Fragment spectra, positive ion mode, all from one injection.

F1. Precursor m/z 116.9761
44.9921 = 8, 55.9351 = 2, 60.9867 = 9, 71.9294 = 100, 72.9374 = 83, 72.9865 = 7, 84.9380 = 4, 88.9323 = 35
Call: Likely inorganic or metal-containing ion. Estimated probability 0.80.

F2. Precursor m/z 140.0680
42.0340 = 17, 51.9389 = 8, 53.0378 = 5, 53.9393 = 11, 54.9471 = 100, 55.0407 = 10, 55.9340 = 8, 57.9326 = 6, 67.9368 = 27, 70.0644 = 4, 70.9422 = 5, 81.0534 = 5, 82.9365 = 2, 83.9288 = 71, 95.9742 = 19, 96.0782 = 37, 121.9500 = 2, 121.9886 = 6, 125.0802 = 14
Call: Precursor loses CO2 to 96.0782. Fragments with one fitting formula: 42.0340 C2H4N+. No formula scored well. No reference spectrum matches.

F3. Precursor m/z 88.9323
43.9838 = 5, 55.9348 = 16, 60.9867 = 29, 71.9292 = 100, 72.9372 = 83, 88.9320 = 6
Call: Likely inorganic or metal-containing ion. Estimated probability 0.80.

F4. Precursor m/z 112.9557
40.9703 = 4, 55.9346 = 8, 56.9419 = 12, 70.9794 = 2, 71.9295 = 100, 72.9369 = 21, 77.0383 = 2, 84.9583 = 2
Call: Likely inorganic or metal-containing ion. Estimated probability 0.80.

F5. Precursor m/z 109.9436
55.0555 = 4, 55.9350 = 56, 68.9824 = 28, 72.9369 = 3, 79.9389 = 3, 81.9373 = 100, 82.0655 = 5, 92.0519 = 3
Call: Likely inorganic or metal-containing ion. Estimated probability 0.80.

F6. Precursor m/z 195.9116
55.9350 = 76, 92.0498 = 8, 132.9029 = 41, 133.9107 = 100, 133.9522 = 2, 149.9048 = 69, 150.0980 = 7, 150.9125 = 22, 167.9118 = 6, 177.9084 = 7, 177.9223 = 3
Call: Likely inorganic or metal-containing ion. Estimated probability 0.80.

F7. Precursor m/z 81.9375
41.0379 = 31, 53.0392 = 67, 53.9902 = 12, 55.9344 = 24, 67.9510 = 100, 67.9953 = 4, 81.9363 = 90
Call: No formula scored well. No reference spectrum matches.

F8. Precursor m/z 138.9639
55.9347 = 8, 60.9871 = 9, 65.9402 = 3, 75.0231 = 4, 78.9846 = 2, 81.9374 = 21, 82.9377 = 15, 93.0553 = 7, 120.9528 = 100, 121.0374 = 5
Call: Likely inorganic or metal-containing ion. Estimated probability 0.80.

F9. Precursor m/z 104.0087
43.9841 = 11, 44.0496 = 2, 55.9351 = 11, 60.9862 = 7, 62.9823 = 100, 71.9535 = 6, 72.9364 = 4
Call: Likely inorganic or metal-containing ion. Estimated probability 0.80.

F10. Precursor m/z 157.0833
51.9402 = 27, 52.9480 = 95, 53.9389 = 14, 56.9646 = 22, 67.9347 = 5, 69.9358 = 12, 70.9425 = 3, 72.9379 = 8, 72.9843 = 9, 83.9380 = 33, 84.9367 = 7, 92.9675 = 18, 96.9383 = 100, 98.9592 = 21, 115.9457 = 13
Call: Likely inorganic or metal-containing ion. Estimated probability 0.80.

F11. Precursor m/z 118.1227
44.0501 = 72 = C2H6N+ (loss of C4H10O), 45.0341 = 39 = C2H5O+ (loss of C4H11N), 46.0653 = 11 = C2H8N+ (loss of C4H8O), 55.9344 = 6, 58.0651 = 58 = C3H8N+ (loss of C3H8O), 59.0729 = 100, 62.9823 = 2, 67.9355 = 5, 68.9353 = 4, 71.9294 = 22, 72.0805 = 62 = C4H10N+ (loss of C2H6O), 72.9370 = 66, 73.9373 = 6, 74.0605 = 3, 74.0970 = 15 = C4H12N+ (loss of C2H4O), 76.9336 = 3, 85.9405 = 3, 88.9330 = 4, 89.9386 = 4, 98.0964 = 3, 100.1113 = 31 = C6H14N+ (loss of H2O), 118.1220 = 18 = C6H16NO+ precursor
Call: [M+H]+ of C6H15NO, probably N,N-Diethylethanolamine, CCN(CC)CCO. Estimated probability 0.84.
Possible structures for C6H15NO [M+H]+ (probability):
- N,N-Diethylethanolamine, CCN(CC)CCO 0.84
- other 0.16

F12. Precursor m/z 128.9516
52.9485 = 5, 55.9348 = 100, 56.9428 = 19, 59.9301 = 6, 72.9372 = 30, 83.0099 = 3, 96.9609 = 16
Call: Likely inorganic or metal-containing ion. Estimated probability 0.80.

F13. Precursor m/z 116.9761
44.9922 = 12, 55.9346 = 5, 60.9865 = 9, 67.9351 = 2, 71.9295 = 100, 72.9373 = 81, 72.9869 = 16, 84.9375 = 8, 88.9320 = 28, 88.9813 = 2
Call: Likely inorganic or metal-containing ion. Estimated probability 0.80.

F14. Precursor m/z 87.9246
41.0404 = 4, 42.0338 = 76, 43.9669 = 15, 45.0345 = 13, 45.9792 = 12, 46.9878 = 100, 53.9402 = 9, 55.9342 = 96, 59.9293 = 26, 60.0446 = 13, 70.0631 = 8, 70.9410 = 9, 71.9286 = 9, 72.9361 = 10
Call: Likely inorganic or metal-containing ion. Estimated probability 0.80.

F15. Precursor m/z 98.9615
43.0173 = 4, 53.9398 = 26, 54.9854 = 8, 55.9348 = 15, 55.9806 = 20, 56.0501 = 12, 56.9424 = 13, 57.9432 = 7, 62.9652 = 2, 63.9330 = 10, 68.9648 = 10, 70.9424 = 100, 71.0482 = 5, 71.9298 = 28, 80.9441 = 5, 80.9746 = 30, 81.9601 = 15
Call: Likely inorganic or metal-containing ion. Estimated probability 0.80.

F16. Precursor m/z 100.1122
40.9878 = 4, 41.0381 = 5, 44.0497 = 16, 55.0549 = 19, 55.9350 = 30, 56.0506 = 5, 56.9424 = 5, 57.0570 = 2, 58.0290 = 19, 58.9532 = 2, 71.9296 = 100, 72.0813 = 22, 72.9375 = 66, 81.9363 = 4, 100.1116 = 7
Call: Ion C6H14N+, likely [M+H]+ of C6H13N; structure open. Much of the strong signal is not assigned to this ion.

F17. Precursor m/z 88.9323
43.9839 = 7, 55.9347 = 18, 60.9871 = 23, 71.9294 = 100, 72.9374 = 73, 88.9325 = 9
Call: Likely inorganic or metal-containing ion. Estimated probability 0.80.

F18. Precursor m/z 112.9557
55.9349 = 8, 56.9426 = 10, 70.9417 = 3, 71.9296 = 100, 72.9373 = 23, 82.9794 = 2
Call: Likely inorganic or metal-containing ion. Estimated probability 0.80.

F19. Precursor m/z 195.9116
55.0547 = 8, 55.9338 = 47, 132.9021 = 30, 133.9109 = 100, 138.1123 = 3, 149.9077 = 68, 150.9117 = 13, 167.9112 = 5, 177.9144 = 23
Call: Likely inorganic or metal-containing ion. Estimated probability 0.80.

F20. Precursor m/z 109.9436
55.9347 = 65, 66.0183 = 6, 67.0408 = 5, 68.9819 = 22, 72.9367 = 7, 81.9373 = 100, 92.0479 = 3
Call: Likely inorganic or metal-containing ion. Estimated probability 0.80.

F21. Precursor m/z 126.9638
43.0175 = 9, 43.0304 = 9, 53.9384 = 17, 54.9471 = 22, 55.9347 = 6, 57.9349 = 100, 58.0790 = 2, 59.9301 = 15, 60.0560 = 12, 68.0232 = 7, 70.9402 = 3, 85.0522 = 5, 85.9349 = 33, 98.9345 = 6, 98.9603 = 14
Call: Likely inorganic or metal-containing ion. Estimated probability 0.80.

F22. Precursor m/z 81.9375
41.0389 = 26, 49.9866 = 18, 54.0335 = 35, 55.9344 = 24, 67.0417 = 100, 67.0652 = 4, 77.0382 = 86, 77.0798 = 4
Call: No formula scored well. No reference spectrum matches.

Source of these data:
Sample origin: Homo sapiens
Mass spectrometer: 6545 Q-TOF LC/MS
Study: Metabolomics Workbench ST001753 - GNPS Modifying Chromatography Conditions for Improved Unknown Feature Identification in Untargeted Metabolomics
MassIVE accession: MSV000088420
